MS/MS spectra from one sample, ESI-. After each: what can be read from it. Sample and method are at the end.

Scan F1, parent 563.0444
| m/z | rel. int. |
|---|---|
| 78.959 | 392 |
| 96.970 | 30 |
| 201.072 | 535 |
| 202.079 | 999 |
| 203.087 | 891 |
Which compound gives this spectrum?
No annotation. The spectrum may be mixed. Observed at 350 s. Energy setting: 40.

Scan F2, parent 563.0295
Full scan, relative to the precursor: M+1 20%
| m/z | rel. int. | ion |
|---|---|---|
| 78.959 | 999 | O3P- |
| 96.970 | 354 | H2O4P- |
| 158.926 | 222 |  |
| 201.071 | 339 |  |
| 202.079 | 785 |  |
| 203.087 | 596 |  |
| 238.996 | 83 | C6H8O8P- |
| 323.029 | 412 | C9H12N2O9P- |
| 402.994 | 110 | C13H10NO12P-• |
| 563.025 | 96 |  |
Identity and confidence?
Tentatively O=C1C(O)C(CO)OC(OP(=O)(O)OP(=O)(O)OCC2OC(n3ccc(=O)[nH]c3=O)C(O)C2O)C1O (C15H22N2O17P2, [M-H]-). Observed at 346 s. Energy setting: 40.
Candidates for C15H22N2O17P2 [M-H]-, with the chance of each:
O=C1C(O)C(CO)OC(OP(=O)(O)OP(=O)(O)OCC2OC(n3ccc(=O)[nH]c3=O)C(O)C2O)C1O (64%)
other (36%)

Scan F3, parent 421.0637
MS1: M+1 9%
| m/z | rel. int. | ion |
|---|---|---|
| 78.959 | 999 | O3P- |
| 96.970 | 121 | H2O4P- |
| 120.981 | 34 |  |
| 192.018 | 45 | C4H7N3O4P- |
| 201.071 | 113 |  |
| 202.079 | 251 |  |
| 203.087 | 223 |  |
| 210.029 | 203 | C4H9N3O5P- |
Identity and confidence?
Tentative composition C8H19N6O10P2-. This ion alone may not settle the call. Observed at 348 s. Energy setting: 40.

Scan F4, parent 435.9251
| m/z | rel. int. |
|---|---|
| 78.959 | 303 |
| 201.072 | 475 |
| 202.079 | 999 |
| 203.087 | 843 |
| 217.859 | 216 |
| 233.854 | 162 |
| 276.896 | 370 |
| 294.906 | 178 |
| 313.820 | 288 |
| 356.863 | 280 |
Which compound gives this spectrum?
Reads as inorganic or metal-containing ion. Observed at 351 s. Energy setting: 40.

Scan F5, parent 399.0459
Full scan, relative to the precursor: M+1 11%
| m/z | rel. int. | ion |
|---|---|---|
| 78.959 | 562 | O3P- |
| 152.996 | 60 | C3H6O5P- |
| 171.006 | 384 | C3H8O6P- |
| 201.071 | 490 |  |
| 202.079 | 999 |  |
| 202.104 | 30 |  |
| 203.087 | 866 |  |
| 245.044 | 37 |  |
| 399.049 | 86 | C10H17N4O9P2- (precursor) |
What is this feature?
Tentative composition C10H17N4O9P2-. This ion alone may not settle the call. Observed at 348 s. Energy setting: 40.

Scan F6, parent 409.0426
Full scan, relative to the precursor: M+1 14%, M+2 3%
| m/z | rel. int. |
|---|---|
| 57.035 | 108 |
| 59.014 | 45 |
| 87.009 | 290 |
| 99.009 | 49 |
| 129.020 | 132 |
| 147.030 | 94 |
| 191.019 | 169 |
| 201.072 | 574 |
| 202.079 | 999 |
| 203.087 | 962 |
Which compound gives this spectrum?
Likely copper adduct ion: CuC14H20NO9-. Observed at 349 s. Energy setting: 40.

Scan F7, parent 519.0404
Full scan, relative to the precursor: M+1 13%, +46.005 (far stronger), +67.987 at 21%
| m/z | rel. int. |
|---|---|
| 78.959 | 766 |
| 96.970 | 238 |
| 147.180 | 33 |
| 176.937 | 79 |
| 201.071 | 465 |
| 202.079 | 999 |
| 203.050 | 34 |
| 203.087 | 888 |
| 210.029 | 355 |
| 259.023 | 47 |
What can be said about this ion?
Likely copper adduct ion: CuC17H23NO12Na-. Observed at 348 s. Energy setting: 40.

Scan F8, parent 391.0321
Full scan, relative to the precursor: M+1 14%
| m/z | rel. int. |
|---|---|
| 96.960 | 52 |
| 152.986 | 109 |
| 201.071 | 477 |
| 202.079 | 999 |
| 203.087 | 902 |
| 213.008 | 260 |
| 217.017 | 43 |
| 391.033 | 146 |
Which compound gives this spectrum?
Likely copper adduct ion: CuC14H18NO8-. Observed at 350 s. Energy setting: 40.

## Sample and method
Mass spectrometer: Thermo Orbitrap Exploris 120
Preparation in this study: Colon (25 mg) homogenised in cold 80% methanol, dried, reconstituted; HILIC ( Premier ZHILIC) on Orbitrap Exploris 120, negative ESI, m/z 70-1050, pooled QC runs.
Run type: pooled QC
Sample metadata: material: Colon; chromatography: HILIC; Premier ZHILIC column (2.1 × 100 mm, 1.7 μm)
Data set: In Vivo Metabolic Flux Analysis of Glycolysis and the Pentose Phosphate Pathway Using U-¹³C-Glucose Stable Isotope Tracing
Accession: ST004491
